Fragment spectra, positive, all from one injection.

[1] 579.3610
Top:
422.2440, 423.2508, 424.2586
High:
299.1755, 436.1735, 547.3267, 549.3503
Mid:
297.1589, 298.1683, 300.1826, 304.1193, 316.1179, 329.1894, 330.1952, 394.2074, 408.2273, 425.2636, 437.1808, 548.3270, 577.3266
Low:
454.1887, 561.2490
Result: Tentative composition C33H47N4O5+. (p = 0.59). Observed at 3.6 min.
Annotated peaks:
  547.3267 C32H43N4O4+ (CH4O lost)
  437.1808 C23H25N4O5+
  423.2508 C27H35O4+
  408.2273 C24H30N3O3+
  330.1952 C22H24N3+
  316.1179 C17H18NO5+
  304.1193 C16H18NO5+
  299.1755 C18H23N2O2+

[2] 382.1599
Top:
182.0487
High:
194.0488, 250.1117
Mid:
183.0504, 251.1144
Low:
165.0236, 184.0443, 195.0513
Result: [M+H]+ of C16H23N5O4S, probably CSc1nc(NCC=C(C)C)c2ncn(C3OC(CO)C(O)C3O)c2n1. Class: Purine nucleosides. (p = 0.74). Observed at 3.6 min.
Annotated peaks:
  250.1117 C11H16N5S+ from *n1cnc2c(NCC=C(C)C)nc(SC)nc21
Chance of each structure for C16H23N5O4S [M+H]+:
  0.74 CSc1nc(NCC=C(C)C)c2ncn(C3OC(CO)C(O)C3O)c2n1
  0.26 other

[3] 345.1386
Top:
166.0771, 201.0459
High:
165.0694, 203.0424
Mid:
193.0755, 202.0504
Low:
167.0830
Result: [M+H]+ of C19H21ClN2O2, probably De(carboxymethoxy) cetirizine acetic acid, O=C(O)CN1CCN(C(c2ccccc2)c2ccc(Cl)cc2)CC1. (p = 0.78). Observed at 3.6 min.
Annotated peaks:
  201.0459 C13H10Cl+ from *C(c1ccccc1)c1ccc(Cl)cc1
Chance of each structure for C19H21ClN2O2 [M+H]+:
  0.78 De(carboxymethoxy) cetirizine acetic acid, O=C(O)CN1CCN(C(c2ccccc2)c2ccc(Cl)cc2)CC1
  0.22 other

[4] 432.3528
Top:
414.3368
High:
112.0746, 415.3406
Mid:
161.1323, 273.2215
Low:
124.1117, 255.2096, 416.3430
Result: Tentatively CC1CNC2C(C)C3C(CC4C5CCC6CC(O)CCC6(C)C5CCC43C)OC2(O)C1 or a related isomer (C27H45NO3, [M+H]+). (p = 0.51). Observed at 3.6 min.
Annotated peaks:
  414.3368 C27H44NO2+ (H2O lost)
  273.2215 C19H29O+
  255.2096 C19H27+
  161.1323 C12H17+
  112.0746 C6H10NO+
Chance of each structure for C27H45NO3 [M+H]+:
  0.24 CC1CNC2C(C)C3C(CC4C5CCC6CC(O)CCC6(C)C5CCC43C)OC2(O)C1
  0.06 CC1CNC2(CC1O)OC1CC3C4CCC5CC(O)CCC5(C)C4CCC3(C)C1C2C
  0.03 Peimine, CC1CCC2N(C1)CC1C3CC4C(CC(O)C5CC(O)CCC54C)C3CCC1C2(C)O
  0.67 other

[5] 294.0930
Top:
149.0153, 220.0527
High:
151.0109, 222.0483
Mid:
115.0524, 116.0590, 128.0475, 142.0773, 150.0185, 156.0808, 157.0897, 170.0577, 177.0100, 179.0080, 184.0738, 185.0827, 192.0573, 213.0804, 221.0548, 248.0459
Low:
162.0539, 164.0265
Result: Tentative composition C15H17ClNO3+. (p = 0.65). Observed at 3.6 min.
Annotated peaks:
  248.0459 C13H11ClNO2+ (C2H6O lost)
  220.0527 C12H11ClNO+ (C3H6O2 lost)
  192.0573 C11H11ClN+
  177.0100 C10H6ClO+
  164.0265 C9H7ClN+
  162.0539 C9H8NO2+
  156.0808 C11H10N+
  149.0153 C9H6Cl+
  115.0524 C9H7+

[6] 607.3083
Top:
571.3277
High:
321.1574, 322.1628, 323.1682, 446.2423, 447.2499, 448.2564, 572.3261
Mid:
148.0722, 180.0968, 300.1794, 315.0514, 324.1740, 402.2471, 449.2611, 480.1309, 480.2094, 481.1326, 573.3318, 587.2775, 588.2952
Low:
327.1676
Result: Tentative composition C33H43N4O7+. This scan alone may not settle the call. (p = 0.54). Observed at 3.7 min.
Annotated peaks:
  480.2094 C26H30N3O6+
  448.2564 C27H34N3O3+
  180.0968 C5H14N3O4+
  148.0722 C4H10N3O3+

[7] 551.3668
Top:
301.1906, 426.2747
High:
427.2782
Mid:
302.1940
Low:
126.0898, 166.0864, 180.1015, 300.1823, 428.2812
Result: Tentative composition C32H47N4O4+. (p = 0.50). Observed at 3.8 min.
Annotated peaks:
  301.1906 C18H25N2O2+

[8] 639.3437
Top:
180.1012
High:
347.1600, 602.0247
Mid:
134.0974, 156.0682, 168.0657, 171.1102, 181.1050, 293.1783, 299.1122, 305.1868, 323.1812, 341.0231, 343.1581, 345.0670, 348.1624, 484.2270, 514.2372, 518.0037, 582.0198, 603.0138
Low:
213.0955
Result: Tentative composition C34H47N4O8+. This scan alone may not settle the call. (p = 0.73). Observed at 3.8 min.
Annotated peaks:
  484.2270 C27H34NO7+
  213.0955 C7H17O7+
  180.1012 C10H14NO2+
  168.0657 C8H10NO3+
  134.0974 C9H12N+

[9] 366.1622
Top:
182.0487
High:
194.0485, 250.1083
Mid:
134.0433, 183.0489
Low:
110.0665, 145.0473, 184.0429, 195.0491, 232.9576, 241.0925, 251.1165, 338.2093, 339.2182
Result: C16H24N5O3S+; most likely C16H23N5O3S as [M+H]+. No structure assigned. (p = 0.90). Observed at 3.9 min.
Annotated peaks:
  250.1083 C14H12N5+
  194.0485 C7H8N5S+
  184.0429 C8H10NO2S+
  183.0489 C9H11O2S+
  182.0487 C6H8N5S+
Chance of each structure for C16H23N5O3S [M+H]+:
  0.19 CSc1nc(NCC=C(C)C)c2ncn(C3CC(O)C(CO)O3)c2n1 (in silico)
  0.81 other

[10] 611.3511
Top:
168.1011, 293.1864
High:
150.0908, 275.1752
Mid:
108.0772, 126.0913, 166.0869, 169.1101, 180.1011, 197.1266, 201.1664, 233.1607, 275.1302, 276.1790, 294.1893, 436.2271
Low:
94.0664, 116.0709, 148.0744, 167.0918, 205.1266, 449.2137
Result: C33H47N4O7+; most likely C33H46N4O7 as [M+H]+. No structure assigned. (p = 0.83). Observed at 3.9 min.
Annotated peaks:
  275.1752 C16H23N2O2+
  233.1607 C9H21N4O3+
  180.1011 C10H14NO2+
  168.1011 C9H14NO2+
  166.0869 C9H12NO2+
  150.0908 C9H12NO+
  126.0913 C7H12NO+
  116.0709 C5H10NO2+
  94.0664 C6H8N+

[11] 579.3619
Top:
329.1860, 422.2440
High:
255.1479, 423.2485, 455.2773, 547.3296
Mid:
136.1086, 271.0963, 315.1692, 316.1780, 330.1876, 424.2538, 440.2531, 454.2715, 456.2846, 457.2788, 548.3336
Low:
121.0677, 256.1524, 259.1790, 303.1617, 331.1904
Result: C33H47N4O5+; most likely C33H46N4O5 as [M+H]+. No structure assigned. (p = 0.71). Observed at 4.0 min.
Annotated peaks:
  547.3296 C32H43N4O4+ (CH4O lost)
  455.2773 C28H39O5+
  136.1086 C4H14N3O2+

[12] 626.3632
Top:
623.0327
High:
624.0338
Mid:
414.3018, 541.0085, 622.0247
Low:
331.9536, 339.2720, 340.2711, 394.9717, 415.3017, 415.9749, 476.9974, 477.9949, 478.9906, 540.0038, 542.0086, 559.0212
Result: C32H52NO11+; most likely C32H51NO11 as [M+H]+. No structure assigned. Some main peaks are unassigned, so the spectrum may be mixed. Observed at 4.1 min.

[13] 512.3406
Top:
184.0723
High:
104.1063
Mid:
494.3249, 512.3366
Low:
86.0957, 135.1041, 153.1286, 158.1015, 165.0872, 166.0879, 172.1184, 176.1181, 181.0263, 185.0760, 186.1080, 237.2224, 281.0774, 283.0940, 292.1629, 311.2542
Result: A weak lead: LPC 16:0;O, C24H50NO8P, [M+H]+. (p = 0.97). Observed at 4.4 min.
Annotated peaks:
  512.3366 C24H51NO8P+ (precursor)
  494.3249 C24H49NO7P+ (H2O lost)
  184.0723 C5H15NO4P+
  104.1063 C5H14NO+

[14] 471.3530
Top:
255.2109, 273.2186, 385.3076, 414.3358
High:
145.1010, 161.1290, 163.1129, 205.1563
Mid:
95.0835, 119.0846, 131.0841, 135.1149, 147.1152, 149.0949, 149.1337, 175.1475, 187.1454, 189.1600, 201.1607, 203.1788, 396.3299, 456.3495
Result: C30H47O4+; most likely C30H46O4 as [M+H]+. No structure assigned. (p = 0.82). Observed at 4.5 min.
Annotated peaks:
  385.3076 C26H41O2+ (C4H6O2 lost)
  273.2186 C19H29O+
  255.2109 C19H27+
  205.1563 C14H21O+
  203.1788 C15H23+
  175.1475 C13H19+
  163.1129 C11H15O+
  149.1337 C11H17+
  149.0949 C10H13O+
  147.1152 C11H15+
  145.1010 C11H13+
  135.1149 C10H15+
  131.0841 C10H11+
  119.0846 C9H11+
Chance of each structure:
  0.12 Gypsogenin, CC1(C)CCC2(C(=O)O)CCC3(C)C(=CCC4C5(C)CCC(O)C(C)(C=O)C5CCC43C)C2C1 as [M+H]+
  0.11 Lantic acid, CC1CCC2(C(=O)O)CCC3(C)C(=CCC4C56CCC(O)(OC5)C(C)(C)C6CCC43C)C2C1C as [M+H]+
  0.08 euscaphic acid, CC1CCC2(C(=O)O)CCC3(C)C(=CCC4C5(C)CC(O)C(O)C(C)(C)C5CCC43C)C2C1(C)O as [M+H-H2O]+
  0.05 Lantanolic acid, CC1(C)CCC2(C(=O)O)CCC3(C)C(=CCC4C56CCC(O)(OC5)C(C)(C)C6CCC43C)C2C1 as [M+H]+
  0.64 other

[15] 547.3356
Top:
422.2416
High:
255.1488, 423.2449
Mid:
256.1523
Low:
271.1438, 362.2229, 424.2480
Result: C32H43N4O4+; most likely C32H42N4O4 as [M+H]+. No structure assigned. (p = 0.80). Observed at 4.6 min.
Annotated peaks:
  422.2416 C25H32N3O3+
  255.1488 C16H19N2O+

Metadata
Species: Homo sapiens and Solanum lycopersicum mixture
Instrument: maXis
Material: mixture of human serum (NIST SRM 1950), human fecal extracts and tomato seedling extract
Extract: 70/30 methanol/water, SPE Oasis HLB
Serum percent: 25
Data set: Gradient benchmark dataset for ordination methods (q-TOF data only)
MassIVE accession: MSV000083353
